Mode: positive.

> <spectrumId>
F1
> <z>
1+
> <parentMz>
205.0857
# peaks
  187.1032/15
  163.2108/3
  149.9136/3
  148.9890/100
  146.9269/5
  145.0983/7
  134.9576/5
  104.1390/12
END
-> Best ion formula, uncertain: C12H13O3+. A better scan would help confirm this. Much of the strong signal is not assigned to this ion. RT 10.2 min.

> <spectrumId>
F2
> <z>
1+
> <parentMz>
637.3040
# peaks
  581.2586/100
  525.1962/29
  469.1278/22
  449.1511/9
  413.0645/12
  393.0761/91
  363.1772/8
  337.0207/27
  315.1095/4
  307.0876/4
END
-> Best ion formula, uncertain: C33H51O8P2+. A better scan would help confirm this. RT 9.7 min.

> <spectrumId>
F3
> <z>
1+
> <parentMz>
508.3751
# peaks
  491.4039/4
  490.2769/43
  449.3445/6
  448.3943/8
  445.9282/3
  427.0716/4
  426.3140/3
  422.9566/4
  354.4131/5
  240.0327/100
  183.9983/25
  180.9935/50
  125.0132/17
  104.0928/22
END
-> Best ion formula, uncertain: C26H55NO6P+. RT 10.0 min.

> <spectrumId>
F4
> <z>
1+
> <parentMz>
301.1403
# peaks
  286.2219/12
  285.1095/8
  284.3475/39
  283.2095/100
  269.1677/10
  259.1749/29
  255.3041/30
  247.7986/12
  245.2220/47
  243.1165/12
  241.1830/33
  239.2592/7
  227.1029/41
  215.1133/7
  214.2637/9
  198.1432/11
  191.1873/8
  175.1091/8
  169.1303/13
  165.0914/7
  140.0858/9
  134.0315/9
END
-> Best ion formula, uncertain: C16H22NaO4+. A better scan would help confirm this. Much of the strong signal is not assigned to this ion. RT 10.2 min.

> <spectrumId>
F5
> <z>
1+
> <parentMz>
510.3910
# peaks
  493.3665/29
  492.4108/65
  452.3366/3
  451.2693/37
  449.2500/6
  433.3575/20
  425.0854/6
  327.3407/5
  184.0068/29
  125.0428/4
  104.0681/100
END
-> Best ion formula, uncertain: C26H57NO6P+. RT 10.1 min.

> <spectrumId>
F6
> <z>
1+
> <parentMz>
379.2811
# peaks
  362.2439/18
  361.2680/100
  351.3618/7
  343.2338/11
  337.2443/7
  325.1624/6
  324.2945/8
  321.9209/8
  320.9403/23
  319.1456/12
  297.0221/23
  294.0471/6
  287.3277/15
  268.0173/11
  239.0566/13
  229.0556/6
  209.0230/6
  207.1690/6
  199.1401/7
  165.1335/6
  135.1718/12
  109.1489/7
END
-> Best ion formula, uncertain: C21H40NaO4+. Another ion of the same compound would help confirm this. RT 10.1 min.

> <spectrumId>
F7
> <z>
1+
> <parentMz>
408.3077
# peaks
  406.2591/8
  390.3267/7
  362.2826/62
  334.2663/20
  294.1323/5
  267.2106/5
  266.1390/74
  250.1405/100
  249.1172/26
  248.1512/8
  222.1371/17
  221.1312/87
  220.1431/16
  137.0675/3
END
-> Best ion formula, uncertain: C22H43NNaO4+. Another ion of the same compound would help confirm this. RT 9.9 min.

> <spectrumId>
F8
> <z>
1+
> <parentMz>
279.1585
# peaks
  149.0233/100 C8H5O3+
  109.1012/4 C8H13+
  95.0850/6 C7H11+
END
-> [M+H]+ of C16H22O4; a weak lead is Dibutyl phthalate, CCCCOC(=O)c1ccccc1C(=O)OCCCC or something close to it. RT 9.9 min.
Possible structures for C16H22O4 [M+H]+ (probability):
  Dibutyl phthalate, CCCCOC(=O)c1ccccc1C(=O)OCCCC (0.51)
  Diisobutyl phthalate, CC(C)COC(=O)c1ccccc1C(=O)OCC(C)C (0.07)
  MEHP, CCCCC(CC)COC(=O)c1ccccc1C(=O)O (0.05)
  something else (0.37)

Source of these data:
Instrument: LTQ Velos ETD
Study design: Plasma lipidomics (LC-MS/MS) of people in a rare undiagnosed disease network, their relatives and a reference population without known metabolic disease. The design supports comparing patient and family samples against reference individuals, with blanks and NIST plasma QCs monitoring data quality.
Sample metadata: run type: pooled QC; method: LC-MS/MS lipidomics positive mode
Study: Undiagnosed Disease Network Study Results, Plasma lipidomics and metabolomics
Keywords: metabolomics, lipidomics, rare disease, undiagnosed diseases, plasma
